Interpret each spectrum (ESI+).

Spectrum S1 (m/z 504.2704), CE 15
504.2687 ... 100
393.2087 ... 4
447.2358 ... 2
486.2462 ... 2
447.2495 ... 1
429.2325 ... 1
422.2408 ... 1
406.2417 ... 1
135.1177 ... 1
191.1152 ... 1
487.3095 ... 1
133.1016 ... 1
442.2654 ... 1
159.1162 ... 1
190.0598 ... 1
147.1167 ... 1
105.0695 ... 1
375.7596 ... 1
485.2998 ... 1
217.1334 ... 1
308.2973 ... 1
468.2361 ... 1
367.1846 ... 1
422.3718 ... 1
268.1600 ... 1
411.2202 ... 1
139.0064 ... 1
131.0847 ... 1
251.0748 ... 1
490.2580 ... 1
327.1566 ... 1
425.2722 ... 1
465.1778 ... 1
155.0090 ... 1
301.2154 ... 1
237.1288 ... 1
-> Small ions: 147.1167 C11H15+, 135.1177 C10H15+, 133.1016 C10H13+, 105.0695 C8H9+. tR 374 s.

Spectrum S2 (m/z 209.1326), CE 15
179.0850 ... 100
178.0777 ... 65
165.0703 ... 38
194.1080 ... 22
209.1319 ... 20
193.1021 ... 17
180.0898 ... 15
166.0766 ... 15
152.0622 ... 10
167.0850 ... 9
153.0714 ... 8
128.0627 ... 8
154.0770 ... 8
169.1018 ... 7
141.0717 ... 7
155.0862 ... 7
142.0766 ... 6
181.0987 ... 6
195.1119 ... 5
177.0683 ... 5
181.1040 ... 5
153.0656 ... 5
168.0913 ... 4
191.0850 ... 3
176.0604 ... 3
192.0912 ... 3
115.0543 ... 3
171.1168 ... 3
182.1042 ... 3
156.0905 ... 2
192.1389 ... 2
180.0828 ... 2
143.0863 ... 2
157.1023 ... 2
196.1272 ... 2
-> Tentative composition C16H17+. This spectrum alone may not be enough to confirm it. (p = 0.84). tR 321 s.
Annotated peaks: 152.0622 = C12H8+• | 155.0862 = C12H11+ loss of C4H6 | 165.0703 = C13H9+ loss of C3H8 | 167.0850 = C13H11+ loss of C3H6 | 169.1018 = C13H13+ loss of C3H4 | 179.0850 = C14H11+ loss of C2H6 | 193.1021 = C15H13+ loss of CH4 | 209.1319 = C16H17+ precursor

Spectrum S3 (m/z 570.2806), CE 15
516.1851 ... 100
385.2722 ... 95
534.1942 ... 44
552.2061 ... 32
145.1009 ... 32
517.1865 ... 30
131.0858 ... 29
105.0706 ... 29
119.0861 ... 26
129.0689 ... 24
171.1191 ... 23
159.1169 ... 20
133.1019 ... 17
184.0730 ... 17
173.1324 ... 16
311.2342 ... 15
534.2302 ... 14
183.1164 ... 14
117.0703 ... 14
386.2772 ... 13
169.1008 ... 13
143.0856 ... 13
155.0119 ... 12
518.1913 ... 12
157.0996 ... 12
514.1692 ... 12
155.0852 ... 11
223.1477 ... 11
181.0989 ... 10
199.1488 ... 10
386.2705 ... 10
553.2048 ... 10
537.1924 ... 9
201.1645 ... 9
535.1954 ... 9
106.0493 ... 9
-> Tentative composition C28H45NO9P+. tR 324 s.

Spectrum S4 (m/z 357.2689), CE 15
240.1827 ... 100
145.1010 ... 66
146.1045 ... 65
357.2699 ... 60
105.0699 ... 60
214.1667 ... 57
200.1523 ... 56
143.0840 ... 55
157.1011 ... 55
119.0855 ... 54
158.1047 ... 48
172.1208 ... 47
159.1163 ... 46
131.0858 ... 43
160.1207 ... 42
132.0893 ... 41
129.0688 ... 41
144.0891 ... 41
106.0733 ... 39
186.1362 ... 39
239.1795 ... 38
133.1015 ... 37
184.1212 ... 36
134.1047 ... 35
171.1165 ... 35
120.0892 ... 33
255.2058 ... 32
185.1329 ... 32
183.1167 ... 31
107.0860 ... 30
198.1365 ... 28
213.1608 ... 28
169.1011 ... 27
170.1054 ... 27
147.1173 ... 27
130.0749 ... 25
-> Tentative composition C24H35O2+. What was isolated is the M+2 isotope of that ion. tR 348 s.

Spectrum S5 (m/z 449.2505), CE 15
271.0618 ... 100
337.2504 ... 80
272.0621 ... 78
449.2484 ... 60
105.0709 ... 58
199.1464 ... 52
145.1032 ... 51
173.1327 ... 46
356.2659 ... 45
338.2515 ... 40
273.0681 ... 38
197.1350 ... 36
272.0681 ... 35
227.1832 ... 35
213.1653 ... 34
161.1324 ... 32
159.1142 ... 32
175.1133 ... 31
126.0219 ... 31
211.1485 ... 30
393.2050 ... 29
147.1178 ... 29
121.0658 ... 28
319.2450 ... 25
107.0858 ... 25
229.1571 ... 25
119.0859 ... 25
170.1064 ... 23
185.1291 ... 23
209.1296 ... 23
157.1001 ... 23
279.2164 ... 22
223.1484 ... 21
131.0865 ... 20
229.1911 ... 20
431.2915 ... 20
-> Small ions: 173.1327 C13H17+, 161.1324 C12H17+, 147.1178 C11H15+, 131.0865 C10H11+, 121.0658 C8H9O+, 119.0859 C9H11+, 107.0858 C8H11+, 105.0709 C8H9+. tR 356 s.

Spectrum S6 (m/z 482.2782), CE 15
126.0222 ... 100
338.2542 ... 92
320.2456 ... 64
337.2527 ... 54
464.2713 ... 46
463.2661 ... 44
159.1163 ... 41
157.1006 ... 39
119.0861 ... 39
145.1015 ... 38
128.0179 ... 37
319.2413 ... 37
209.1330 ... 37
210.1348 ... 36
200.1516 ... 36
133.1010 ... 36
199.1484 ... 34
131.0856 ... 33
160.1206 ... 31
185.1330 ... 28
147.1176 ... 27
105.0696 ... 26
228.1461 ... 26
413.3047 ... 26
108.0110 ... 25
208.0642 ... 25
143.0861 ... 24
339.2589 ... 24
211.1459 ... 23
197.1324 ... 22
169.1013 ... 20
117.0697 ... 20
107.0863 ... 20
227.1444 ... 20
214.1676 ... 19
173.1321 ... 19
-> Precursor loses H2O to 464.2713. Small ions: 173.1321 C13H17+, 169.1013 C13H13+, 159.1163 C12H15+, 157.1006 C12H13+, 147.1176 C11H15+, 145.1015 C11H13+, 143.0861 C11H11+, 133.1010 C10H13+, 131.0856 C10H11+, 119.0861 C9H11+, 117.0697 C9H9+, 107.0863 C8H11+, 105.0696 C8H9+. tR 336 s.

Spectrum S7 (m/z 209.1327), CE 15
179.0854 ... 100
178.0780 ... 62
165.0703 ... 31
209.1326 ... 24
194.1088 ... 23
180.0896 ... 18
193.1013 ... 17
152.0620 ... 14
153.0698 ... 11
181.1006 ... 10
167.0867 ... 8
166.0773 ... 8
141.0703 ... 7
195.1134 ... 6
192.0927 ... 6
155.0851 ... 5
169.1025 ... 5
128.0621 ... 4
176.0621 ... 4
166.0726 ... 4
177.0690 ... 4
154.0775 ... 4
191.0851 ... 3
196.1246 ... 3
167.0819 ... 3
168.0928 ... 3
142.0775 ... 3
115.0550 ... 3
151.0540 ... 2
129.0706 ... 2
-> Tentative composition C16H17+. Another ion of the same compound would help confirm this. (p = 0.70). tR 261 s.
Annotated peaks: 141.0703 = C11H9+ loss of C5H8 | 152.0620 = C12H8+• | 153.0698 = C12H9+ loss of C4H8 | 155.0851 = C12H11+ loss of C4H6 | 165.0703 = C13H9+ loss of C3H8 | 167.0867 = C13H11+ loss of C3H6 | 169.1025 = C13H13+ loss of C3H4 | 179.0854 = C14H11+ loss of C2H6 | 181.1006 = C14H13+ loss of C2H4 | 193.1013 = C15H13+ loss of CH4 | 194.1088 = C15H14+• | 209.1326 = C16H17+ precursor

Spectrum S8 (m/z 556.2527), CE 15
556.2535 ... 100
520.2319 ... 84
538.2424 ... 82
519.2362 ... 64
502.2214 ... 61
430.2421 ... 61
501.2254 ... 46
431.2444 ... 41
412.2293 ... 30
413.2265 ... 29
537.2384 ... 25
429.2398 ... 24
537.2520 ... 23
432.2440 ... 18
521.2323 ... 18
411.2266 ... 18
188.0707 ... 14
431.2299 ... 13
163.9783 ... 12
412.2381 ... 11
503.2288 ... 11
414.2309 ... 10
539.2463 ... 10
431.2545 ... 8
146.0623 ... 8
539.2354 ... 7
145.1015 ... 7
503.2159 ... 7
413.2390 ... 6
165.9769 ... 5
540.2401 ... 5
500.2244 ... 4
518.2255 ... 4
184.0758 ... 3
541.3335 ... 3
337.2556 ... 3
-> Precursor loses H2O to 538.2424, 2 H2O to 520.2319, 3 H2O to 502.2214. Small ions: 145.1015 C11H13+. tR 306 s.

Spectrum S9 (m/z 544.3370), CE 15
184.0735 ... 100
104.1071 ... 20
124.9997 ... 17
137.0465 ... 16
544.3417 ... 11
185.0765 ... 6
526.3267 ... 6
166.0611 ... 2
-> Likely the lipid LPC 20:4 (C28H50NO7P, [M+H]+). (p = 0.89). tR 285 s.
Annotated peaks: 104.1071 = C5H14NO+ | 124.9997 = C2H6O4P+ | 137.0465 = C7H7NO2+• | 184.0735 = C5H15NO4P+ | 544.3417 = C28H51NO7P+ precursor

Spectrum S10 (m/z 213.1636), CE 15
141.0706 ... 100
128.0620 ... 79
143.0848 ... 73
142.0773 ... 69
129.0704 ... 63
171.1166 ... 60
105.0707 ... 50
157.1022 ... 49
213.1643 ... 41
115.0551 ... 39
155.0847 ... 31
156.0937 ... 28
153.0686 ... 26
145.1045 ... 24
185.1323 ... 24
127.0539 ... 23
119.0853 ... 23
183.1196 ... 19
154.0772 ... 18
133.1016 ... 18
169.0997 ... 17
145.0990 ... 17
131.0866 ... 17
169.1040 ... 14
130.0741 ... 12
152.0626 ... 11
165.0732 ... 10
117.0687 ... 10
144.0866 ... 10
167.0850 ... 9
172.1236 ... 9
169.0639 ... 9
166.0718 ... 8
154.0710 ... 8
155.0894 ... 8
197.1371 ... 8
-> Tentative composition C16H21+. (p = 0.78). tR 354 s.
Annotated peaks: 105.0707 = C8H9+ | 115.0551 = C9H7+ loss of C7H14 | 119.0853 = C9H11+ loss of C7H10 | 127.0539 = C10H7+ loss of C6H14 | 128.0620 = C10H8+• | 129.0704 = C10H9+ loss of C6H12 | 131.0866 = C10H11+ loss of C6H10 | 133.1016 = C10H13+ loss of C6H8 | 141.0706 = C11H9+ loss of C5H12 | 142.0773 = C11H10+• | 143.0848 = C11H11+ loss of C5H10 | 156.0937 = C12H12+• | 157.1022 = C12H13+ loss of C4H8 | 171.1166 = C13H15+ loss of C3H6 | 185.1323 = C14H17+ loss of C2H4 | 213.1643 = C16H21+ precursor

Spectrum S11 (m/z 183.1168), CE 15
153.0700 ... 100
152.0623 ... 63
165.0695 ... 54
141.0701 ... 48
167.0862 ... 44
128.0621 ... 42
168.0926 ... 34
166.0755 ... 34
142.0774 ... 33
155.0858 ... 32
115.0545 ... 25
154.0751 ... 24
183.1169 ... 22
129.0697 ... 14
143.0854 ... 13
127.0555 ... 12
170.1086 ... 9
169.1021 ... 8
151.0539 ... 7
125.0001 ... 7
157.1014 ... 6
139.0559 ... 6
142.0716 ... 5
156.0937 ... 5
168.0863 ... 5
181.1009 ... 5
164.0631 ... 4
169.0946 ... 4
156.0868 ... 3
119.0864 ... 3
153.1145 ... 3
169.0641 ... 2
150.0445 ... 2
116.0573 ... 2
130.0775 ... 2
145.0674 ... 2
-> Tentative composition C14H15+. May be an in-source fragment. (p = 0.83). tR 264 s.
Annotated peaks: 115.0545 = C9H7+ loss of C5H8 | 128.0621 = C10H8+• | 129.0697 = C10H9+ loss of C4H6 | 141.0701 = C11H9+ loss of C3H6 | 142.0774 = C11H10+• | 143.0854 = C11H11+ loss of C3H4 | 153.0700 = C12H9+ loss of C2H6 | 155.0858 = C12H11+ loss of C2H4 | 157.1014 = C12H13+ loss of C2H2 | 167.0862 = C13H11+ loss of CH4 | 169.1021 = C13H13+ loss of CH2 | 183.1169 = C14H15+ precursor

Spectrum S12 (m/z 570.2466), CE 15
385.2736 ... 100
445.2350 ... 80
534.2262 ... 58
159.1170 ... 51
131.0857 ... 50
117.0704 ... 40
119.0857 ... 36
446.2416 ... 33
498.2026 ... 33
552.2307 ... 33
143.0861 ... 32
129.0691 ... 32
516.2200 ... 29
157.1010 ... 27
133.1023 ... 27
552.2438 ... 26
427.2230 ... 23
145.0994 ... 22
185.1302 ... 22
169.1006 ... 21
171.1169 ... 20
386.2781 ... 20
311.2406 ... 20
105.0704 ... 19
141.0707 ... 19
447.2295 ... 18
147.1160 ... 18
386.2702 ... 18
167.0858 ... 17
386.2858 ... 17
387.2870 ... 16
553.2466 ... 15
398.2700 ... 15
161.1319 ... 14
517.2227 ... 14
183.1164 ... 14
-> Precursor loses 2 H2O to 534.2262. Small ions: 171.1169 C13H15+, 169.1006 C13H13+, 161.1319 C12H17+, 159.1170 C12H15+, 157.1010 C12H13+, 143.0861 C11H11+, 141.0707 C11H9+, 133.1023 C10H13+, 131.0857 C10H11+, 119.0857 C9H11+, 117.0704 C9H9+, 105.0704 C8H9+. tR 372 s.

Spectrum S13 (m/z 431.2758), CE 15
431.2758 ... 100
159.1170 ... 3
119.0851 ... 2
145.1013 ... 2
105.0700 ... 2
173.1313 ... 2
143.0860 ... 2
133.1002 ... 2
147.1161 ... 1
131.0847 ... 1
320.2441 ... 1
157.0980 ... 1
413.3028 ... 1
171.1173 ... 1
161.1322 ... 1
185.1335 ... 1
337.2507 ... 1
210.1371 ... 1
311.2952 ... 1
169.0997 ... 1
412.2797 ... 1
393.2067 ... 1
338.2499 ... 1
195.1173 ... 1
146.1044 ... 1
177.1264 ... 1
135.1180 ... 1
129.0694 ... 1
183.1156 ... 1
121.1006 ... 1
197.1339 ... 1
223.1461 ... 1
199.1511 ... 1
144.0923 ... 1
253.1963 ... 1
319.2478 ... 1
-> Tentative composition C24H40NaO5+. (p = 0.89). tR 351 s.
Annotated peaks: 105.0700 = C8H9+ | 119.0851 = C9H11+ | 121.1006 = C9H13+ | 129.0694 = C10H9+ | 135.1180 = C10H15+ | 143.0860 = C11H11+ | 145.1013 = C11H13+ | 147.1161 = C11H15+ | 159.1170 = C12H15+ | 161.1322 = C12H17+ | 171.1173 = C13H15+ | 185.1335 = C14H17+ | 195.1173 = C15H15+ | 197.1339 = C15H17+ | 311.2952 = C20H39O2+ | 319.2478 = C17H35O5+ | 337.2507 = C22H34NaO+ loss of C2H6O4 | 431.2758 = C24H40NaO5+ precursor

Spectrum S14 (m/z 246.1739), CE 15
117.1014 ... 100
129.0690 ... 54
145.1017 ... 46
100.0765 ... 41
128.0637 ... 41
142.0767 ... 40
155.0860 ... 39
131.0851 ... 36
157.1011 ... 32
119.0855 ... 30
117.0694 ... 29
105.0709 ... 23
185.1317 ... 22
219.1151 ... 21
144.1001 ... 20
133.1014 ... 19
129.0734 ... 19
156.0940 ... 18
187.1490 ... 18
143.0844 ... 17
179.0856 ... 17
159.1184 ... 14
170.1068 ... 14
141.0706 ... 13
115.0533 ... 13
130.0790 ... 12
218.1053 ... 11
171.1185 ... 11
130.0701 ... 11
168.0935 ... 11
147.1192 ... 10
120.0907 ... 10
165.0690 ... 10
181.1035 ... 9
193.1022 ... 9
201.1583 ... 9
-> No annotation. tR 352 s.

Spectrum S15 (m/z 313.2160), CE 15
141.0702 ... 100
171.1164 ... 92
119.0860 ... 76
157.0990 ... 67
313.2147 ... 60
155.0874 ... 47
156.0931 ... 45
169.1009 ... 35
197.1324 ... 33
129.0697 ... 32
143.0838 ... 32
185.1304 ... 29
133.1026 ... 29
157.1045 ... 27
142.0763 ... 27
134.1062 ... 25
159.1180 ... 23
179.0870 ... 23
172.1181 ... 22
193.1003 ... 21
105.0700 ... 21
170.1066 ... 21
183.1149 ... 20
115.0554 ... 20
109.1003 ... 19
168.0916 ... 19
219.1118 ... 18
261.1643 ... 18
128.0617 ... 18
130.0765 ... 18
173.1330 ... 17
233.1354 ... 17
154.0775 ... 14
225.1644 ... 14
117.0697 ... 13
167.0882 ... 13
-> The ion is C21H29O2+. The spectrum may be mixed. tR 357 s.

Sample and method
Acquired on: Waters SYNAPT G2-S
